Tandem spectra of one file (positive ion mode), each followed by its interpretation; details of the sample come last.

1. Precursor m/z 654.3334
m/z: 525.182 | I: 80 <C25H35O8P2+ (loss of C8H19N)>
m/z: 531.275 | I: 91
m/z: 553.256 | I: 198
m/z: 569.233 | I: 52
m/z: 569.404 | I: 22
m/z: 581.242 | I: 380 <C29H43O8P2+ (loss of C4H11N)>
m/z: 589.329 | I: 331
m/z: 618.379 | I: 173
m/z: 637.308 | I: 999 <C33H51O8P2+ (loss of NH3)>
m/z: 654.336 | I: 232 <C33H54NO8P2+ (precursor)>
Result: Tentative composition C33H54NO8P2+. This spectrum alone may not be enough to confirm it. tR 182 s.
Ranked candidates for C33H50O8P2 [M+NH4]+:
0.25 CC(C)(C)c1ccc(OP2(=O)OCC3(CO2)COP(=O)(Oc2ccc(C(C)(C)C)cc2C(C)(C)C)OC3)c(C(C)(C)C)c1
0.75 other

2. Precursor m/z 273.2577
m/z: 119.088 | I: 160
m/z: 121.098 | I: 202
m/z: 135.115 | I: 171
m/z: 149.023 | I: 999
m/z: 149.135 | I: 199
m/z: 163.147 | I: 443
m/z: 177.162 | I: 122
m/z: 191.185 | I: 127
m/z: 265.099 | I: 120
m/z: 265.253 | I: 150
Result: Composition C20H33+; not identified further. Some main peaks are unassigned, so the spectrum may be mixed. tR 184 s.

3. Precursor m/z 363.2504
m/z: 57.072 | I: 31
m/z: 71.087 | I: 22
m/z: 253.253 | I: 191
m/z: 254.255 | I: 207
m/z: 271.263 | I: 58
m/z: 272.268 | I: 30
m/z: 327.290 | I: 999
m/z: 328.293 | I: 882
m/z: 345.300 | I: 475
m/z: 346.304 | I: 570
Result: Tentative composition C22H35O4+. Some main peaks are unassigned, so the spectrum may be mixed. tR 187 s.

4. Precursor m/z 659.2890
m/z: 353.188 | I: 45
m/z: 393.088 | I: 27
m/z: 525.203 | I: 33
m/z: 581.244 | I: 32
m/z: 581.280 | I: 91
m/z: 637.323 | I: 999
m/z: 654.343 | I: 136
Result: Tentative composition C33H50NaO8P2+. Some main peaks are unassigned, so the spectrum may be mixed. tR 201 s.

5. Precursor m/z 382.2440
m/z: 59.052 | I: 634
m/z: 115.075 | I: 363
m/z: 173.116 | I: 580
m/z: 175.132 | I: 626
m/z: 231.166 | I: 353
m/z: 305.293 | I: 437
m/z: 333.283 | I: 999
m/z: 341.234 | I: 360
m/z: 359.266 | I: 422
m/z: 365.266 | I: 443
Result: Unknown. tR 201 s.

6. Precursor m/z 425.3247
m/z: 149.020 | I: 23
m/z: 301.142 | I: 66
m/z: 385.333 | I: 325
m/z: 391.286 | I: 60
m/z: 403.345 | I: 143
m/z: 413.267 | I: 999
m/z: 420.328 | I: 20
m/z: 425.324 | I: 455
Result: Tentative composition C23H46NaO5+. Another ion of the same compound would help confirm this. Some main peaks are unassigned, so the spectrum may be mixed. tR 208 s.

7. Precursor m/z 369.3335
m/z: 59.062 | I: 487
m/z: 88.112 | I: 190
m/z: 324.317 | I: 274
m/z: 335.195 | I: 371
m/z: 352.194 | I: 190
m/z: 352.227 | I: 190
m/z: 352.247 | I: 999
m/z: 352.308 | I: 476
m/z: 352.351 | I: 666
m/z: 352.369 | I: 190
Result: Losses from the precursor: NH3 to 352.308. Low-mass fragments fit 88.112 C5H14N+. tR 209 s.

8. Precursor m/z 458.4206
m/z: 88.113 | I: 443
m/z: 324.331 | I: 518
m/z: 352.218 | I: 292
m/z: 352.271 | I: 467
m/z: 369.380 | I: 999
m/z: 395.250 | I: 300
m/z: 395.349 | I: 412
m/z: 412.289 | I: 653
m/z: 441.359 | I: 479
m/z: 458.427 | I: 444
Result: Low-mass fragments fit 88.113 C5H14N+. tR 210 s.

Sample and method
Source: Mus musculus
Run details: material: retinal tissue; time: 1 year old; genotype: Abca1/Abcg1 double knockout, cone specific
Title: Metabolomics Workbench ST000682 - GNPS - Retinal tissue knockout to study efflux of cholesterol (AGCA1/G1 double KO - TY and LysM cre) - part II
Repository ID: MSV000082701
